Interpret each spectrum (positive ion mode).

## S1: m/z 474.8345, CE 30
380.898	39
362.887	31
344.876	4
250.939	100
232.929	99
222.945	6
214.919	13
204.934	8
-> Reads as inorganic or metal-containing ion. (p = 0.80). tR 627 s.

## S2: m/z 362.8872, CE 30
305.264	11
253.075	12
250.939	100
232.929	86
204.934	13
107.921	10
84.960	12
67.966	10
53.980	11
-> Reads as inorganic or metal-containing ion. (p = 0.80). tR 631 s.

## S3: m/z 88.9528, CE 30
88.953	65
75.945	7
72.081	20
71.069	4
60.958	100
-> Reads as inorganic or metal-containing ion. (p = 0.80). tR 631 s.

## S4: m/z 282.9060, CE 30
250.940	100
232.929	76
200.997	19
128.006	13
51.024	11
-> Reads as inorganic or metal-containing ion. (p = 0.65). tR 639 s.

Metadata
Organism or sample type: Homo sapiens
Acquired on: Thermo Q Exactive Plus Orbitrap
Study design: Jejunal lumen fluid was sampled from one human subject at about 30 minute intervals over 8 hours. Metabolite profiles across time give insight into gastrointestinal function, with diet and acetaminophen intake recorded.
Run details: time: time point 19; method: HILIC, positive mode; material: jejunum lumen supernatant; factor: Time point 19
Project: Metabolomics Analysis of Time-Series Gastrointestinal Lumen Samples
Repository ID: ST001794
